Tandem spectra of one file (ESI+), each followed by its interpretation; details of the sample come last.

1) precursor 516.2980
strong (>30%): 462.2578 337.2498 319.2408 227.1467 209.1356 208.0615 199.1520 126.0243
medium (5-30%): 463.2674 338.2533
The ion is C26H46NO7S+. Class: Steroids and steroid derivatives. RT = 7.3 min.
Peaks:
319.2408 C24H31+
227.1467 C13H23OS+
209.1356 C13H21S+
208.0615 C10H10NO4+
199.1520 C12H23S+

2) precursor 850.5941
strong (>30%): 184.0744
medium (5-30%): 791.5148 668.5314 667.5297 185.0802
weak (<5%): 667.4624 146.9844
C48H85NO9P+; most likely C48H84NO9P as [M+H]+. No structure assigned. Class: Glycerophospholipids. RT = 7.6 min.
Peaks:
184.0744 C5H15NO4P+
146.9844 C4H4O4P+

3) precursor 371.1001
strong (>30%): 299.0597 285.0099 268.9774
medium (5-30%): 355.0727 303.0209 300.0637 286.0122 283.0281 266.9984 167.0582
Likely siloxane background ion. RT = 7.6 min

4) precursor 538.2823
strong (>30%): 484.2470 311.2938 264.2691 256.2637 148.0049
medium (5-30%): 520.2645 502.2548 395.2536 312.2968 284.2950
Tentatively Taurocholic acid, CC(CCC(=O)NCCS(=O)(=O)O)C1CCC2C3C(O)CC4CC(O)CCC4(C)C3CC(O)C12C or a related isomer (C26H45NO7S, [M+Na]+). RT = 7.9 min.
Peaks:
311.2938 C20H39O2+
284.2950 C18H38NO+
264.2691 C18H34N+
256.2637 C16H34NO+
148.0049 C2H7NNaO3S+

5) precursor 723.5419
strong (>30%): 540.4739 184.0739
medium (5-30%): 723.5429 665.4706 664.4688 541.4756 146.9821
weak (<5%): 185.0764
Best ion formula, uncertain: C39H77N2NaO6P+. Class: Sphingolipids. RT = 8.2 min.
Peaks:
723.5429 precursor
664.4688 C36H68NNaO6P+ loss of C3H9N
146.9821 C2H5NaO4P+

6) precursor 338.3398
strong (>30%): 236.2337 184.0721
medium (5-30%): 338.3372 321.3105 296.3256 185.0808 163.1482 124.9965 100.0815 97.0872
No annotation. RT = 8.2 min

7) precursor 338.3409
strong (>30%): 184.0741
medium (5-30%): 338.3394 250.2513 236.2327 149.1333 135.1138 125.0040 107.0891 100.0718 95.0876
No confident match or formula. RT = 8.2 min

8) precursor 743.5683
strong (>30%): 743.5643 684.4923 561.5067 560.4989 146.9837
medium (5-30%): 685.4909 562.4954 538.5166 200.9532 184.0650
Probably SM 34:0;O3, C39H81N2O7P, as [M+Na]+. RT = 8.3 min.
Peaks:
743.5643 precursor
685.4909 C35H71N2NaO7P+ loss of C4H10
684.4923 C36H72NNaO7P+ loss of C3H9N
538.5166 C34H68NO3+
146.9837 C4H4O4P+

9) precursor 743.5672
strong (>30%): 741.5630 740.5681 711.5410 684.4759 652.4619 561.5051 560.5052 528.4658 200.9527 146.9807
Best ion formula, uncertain: C39H81N2NaO7P+. This scan alone may not settle the call. RT = 8.4 min

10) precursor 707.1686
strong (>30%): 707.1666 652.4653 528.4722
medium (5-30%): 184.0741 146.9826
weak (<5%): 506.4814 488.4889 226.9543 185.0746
Likely siloxane background ion. This scan alone may not settle the call. RT = 8.5 min

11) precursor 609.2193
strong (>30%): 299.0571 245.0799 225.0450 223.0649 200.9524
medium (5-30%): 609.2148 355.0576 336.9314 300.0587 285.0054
Likely siloxane background ion. This scan alone may not settle the call. RT = 8.8 min

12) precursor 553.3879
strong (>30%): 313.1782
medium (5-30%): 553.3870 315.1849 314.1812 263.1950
The ion is C30H58NaO5S+. Another ion of the same compound would help confirm this. RT = 8.8 min

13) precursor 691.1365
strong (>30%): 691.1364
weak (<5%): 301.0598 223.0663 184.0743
Likely inorganic or metal-containing ion. This scan alone may not settle the call. RT = 9.1 min

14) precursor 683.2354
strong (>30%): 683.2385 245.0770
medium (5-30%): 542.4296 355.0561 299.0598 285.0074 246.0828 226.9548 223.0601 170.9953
Likely siloxane background ion. This scan alone may not settle the call. RT = 9.1 min

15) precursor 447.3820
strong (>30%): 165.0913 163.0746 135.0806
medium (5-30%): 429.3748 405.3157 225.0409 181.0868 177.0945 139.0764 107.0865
C29H51O3+; most likely C29H50O3 as [M+H]+. No structure assigned. Class: Prenol lipids. RT = 9.2 min.
Possible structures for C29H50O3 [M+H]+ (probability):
Tocopherylquinone, CC1=C(C)C(=O)C(CCC(C)(O)CCCC(C)CCCC(C)CCCC(C)C)=C(C)C1=O, p=50%
CC1=C(C)C(=O)C2(CCC(C)CCCC(C)CCCC(C)CCCC(C)C)OC2(C)C1=O, p=6%
CC1=C(C)C2=C(CCC(C)(CCCC(C)CCCC(C)CCCC(C)C)O2)C(C)(O)C1=O, p=6%
Cc1c(O)c(C)c2c(c1CO)OC(C)(CCCC(C)CCCC(C)CCCC(C)C)CC2, p=5%
CC1=C(C)C(C)(O)C(=O)C2=C1OC(C)(CCCC(C)CCCC(C)CCCC(C)C)CC2, p=4%
other, p=29%
Peaks:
429.3748 C29H49O2+ loss of H2O
181.0868 C10H13O3+
165.0913 C10H13O2+
163.0746 C10H11O2+
139.0764 C8H11O2+
135.0806 C9H11O+
107.0865 C8H11+

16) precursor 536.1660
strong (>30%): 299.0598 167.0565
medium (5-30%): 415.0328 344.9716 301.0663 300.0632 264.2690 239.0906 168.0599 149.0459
Likely siloxane background ion. This scan alone may not settle the call. RT = 9.3 min

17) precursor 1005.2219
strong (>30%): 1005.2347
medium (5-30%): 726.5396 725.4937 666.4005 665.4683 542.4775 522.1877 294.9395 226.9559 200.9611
Likely siloxane background ion. This scan alone may not settle the call. RT = 9.4 min

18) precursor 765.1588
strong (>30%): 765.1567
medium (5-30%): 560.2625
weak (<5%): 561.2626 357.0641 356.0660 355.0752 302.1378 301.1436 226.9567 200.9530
Likely siloxane background ion. This scan alone may not settle the call. RT = 9.5 min

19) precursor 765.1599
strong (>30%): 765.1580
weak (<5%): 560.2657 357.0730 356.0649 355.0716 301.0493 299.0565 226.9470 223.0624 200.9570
Likely siloxane background ion. This scan alone may not settle the call. RT = 9.5 min

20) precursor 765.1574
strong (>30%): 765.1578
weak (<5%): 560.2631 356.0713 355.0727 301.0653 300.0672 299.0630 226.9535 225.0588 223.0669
Likely siloxane background ion. This scan alone may not settle the call. RT = 9.5 min

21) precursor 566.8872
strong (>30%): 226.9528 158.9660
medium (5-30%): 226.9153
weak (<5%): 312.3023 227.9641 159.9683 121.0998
Likely inorganic or metal-containing ion. RT = 9.7 min

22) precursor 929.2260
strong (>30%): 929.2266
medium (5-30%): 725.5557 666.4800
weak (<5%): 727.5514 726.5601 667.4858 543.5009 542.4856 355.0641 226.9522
Likely siloxane background ion. This scan alone may not settle the call. RT = 9.7 min

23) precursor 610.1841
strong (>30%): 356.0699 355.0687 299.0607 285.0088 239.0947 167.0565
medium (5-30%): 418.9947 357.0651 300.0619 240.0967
Likely siloxane background ion. This scan alone may not settle the call. RT = 9.7 min

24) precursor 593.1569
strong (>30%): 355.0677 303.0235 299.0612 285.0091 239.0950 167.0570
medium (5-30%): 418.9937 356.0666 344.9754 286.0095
Likely siloxane background ion. RT = 9.7 min

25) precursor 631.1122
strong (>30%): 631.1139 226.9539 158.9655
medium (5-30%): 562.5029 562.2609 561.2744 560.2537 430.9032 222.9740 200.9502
Likely inorganic or metal-containing ion. RT = 9.7 min

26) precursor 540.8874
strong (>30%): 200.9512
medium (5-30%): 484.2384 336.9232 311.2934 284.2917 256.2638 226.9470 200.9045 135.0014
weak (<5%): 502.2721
Likely inorganic or metal-containing ion. RT = 9.8 min

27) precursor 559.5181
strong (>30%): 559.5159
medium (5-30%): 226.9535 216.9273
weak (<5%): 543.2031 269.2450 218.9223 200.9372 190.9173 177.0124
Likely inorganic or metal-containing ion. This scan alone may not settle the call. RT = 9.8 min

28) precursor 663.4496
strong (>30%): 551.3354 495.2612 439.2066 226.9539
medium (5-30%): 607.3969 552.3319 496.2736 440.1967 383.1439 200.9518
The ion is C42H64O4P+. This scan alone may not settle the call. RT = 9.8 min

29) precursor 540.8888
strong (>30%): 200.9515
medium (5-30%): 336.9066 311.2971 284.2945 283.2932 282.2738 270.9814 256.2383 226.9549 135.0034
Likely inorganic or metal-containing ion. RT = 9.9 min

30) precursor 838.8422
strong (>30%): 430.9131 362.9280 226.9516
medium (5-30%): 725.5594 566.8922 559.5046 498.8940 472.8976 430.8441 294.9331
Likely salt cluster ion: C12H12O24Na13+. RT = 9.9 min

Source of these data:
Source given for the study: animalia
MS platform: maXis
Preparation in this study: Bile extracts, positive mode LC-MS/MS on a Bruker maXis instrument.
Material: bile
Method: positive mode LC-MS/MS, maXis
Dataset: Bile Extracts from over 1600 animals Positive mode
